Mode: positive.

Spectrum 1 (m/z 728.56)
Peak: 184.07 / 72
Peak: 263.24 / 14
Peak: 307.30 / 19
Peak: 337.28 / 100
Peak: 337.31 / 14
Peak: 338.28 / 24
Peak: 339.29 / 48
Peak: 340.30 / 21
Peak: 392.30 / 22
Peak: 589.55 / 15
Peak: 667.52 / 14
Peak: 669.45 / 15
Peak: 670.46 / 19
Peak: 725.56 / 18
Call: Ion formula probably C41H79NO7P+. Retention 528 s.

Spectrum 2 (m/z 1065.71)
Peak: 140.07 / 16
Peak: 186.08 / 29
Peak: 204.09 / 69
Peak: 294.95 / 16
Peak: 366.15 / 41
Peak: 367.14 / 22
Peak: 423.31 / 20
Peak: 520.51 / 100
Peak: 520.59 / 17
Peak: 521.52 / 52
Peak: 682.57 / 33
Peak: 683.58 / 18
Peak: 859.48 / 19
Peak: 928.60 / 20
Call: Ion formula probably C54H101N2O18+. Retention 537 s.

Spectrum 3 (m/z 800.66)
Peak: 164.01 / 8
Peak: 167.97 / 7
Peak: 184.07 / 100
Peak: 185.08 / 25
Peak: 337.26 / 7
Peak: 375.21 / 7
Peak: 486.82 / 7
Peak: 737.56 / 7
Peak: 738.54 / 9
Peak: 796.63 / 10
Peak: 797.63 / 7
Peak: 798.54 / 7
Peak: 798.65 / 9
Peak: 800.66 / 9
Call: Ion formula probably C46H91NO7P+. Estimated probability 0.58. Retention 538 s.

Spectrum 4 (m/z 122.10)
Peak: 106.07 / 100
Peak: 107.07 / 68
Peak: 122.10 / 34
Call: Composition C8H12N+; not identified further. Retention 543 s.

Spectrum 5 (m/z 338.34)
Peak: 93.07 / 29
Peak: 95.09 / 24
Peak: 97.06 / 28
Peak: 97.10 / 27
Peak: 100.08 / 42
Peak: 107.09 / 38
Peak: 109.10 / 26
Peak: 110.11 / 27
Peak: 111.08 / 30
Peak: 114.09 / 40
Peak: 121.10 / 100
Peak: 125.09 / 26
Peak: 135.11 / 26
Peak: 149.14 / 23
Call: Main product ions: 121.10 C9H13+, 111.08 C7H11O+, 107.09 C8H11+, 97.10 C7H13+, 97.06 C6H9O+, 93.07 C7H9+. Ion formula probably C22H44NO+. Retention 545 s.

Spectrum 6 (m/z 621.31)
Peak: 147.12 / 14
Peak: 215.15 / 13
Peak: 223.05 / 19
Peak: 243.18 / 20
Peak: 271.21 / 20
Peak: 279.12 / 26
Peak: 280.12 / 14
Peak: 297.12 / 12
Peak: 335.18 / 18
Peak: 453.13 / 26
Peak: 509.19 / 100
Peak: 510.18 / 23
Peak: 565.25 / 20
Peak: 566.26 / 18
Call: Ion formula probably C33H51O7P2+. This scan alone may not settle the call. Retention 546 s.

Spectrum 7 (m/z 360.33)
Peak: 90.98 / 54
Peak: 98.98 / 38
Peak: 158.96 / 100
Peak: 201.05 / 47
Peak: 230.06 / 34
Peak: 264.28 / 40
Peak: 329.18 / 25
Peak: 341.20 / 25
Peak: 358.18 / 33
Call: Ion formula probably C22H43NNaO+. This ion alone may not settle the call. Retention 548 s.

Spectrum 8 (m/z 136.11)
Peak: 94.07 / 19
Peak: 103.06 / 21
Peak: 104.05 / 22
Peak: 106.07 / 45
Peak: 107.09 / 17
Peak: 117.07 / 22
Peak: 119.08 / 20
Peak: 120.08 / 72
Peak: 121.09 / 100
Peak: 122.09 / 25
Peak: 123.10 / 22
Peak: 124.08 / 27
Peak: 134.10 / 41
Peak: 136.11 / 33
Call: Composition C9H14N+; not identified further. This scan alone may not settle the call. Retention 550 s.

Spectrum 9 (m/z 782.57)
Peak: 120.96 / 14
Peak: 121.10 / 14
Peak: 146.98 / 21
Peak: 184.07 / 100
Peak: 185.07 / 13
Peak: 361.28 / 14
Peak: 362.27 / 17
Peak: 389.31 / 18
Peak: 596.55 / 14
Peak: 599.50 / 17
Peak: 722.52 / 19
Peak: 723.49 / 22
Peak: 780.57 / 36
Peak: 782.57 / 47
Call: Ion formula probably C44H81NO8P+. Retention 552 s.

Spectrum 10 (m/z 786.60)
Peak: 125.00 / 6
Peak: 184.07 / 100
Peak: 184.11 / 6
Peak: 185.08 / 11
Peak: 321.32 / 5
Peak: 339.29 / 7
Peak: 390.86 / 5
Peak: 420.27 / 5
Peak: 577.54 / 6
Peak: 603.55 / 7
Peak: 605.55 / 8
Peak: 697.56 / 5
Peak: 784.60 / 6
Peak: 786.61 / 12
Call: Ion formula probably C44H85NO8P+. Retention 553 s.

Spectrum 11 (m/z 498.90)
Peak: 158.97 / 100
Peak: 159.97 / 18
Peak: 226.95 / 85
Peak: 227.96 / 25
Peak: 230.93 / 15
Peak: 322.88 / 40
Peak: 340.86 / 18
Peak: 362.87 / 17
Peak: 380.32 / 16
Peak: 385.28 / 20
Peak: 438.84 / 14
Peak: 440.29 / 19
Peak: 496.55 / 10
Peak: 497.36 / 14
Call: Reads as inorganic or metal-containing ion. Estimated probability 0.65. Retention 554 s.

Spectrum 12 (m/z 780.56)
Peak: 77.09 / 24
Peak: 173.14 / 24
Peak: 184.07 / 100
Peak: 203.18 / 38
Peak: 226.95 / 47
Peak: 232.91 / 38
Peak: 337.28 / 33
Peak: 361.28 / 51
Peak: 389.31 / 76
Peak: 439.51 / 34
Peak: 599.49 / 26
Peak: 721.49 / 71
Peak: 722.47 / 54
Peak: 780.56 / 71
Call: A weak lead: PC 36:4;O, C44H80NO9P, [M+H-H2O]+. Retention 555 s.

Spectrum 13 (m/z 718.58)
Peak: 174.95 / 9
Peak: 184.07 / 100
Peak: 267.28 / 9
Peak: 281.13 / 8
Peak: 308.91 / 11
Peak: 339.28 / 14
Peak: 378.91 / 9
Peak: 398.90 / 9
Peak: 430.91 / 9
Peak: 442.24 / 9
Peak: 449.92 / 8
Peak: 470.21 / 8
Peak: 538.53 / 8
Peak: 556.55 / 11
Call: A weak lead: PC O-32:1, C40H80NO7P, [M+H]+. This scan alone may not settle the call. Estimated probability 0.69. Retention 564 s.

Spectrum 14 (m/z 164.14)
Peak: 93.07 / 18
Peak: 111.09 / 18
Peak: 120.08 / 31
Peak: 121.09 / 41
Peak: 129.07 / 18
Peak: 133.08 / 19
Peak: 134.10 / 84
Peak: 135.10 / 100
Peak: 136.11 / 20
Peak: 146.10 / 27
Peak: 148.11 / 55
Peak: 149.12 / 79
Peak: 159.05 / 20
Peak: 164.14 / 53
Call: Peaks explained: 148.11 C10H14N+, 120.08 C8H10N+. C11H18N+; most likely C11H17N as [M+H]+. No structure assigned. Retention 568 s.

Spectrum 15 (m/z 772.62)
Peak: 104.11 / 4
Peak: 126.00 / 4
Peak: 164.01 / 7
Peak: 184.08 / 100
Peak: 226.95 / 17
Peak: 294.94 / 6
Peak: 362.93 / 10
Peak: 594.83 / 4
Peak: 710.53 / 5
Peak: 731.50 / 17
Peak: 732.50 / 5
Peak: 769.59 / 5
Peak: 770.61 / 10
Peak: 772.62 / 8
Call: C44H87NO7P+; most likely C44H86NO7P as [M+H]+. No structure assigned. Estimated probability 0.75. Retention 570 s.

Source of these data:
Organism: Homo sapiens
Instrument: maXis
Sample: extract: ethyl acetate then methanol; material: sputum; clinical group: cystic fibrosis; method: maXis qTOF, positive mode
Dataset: 4y longitudinal
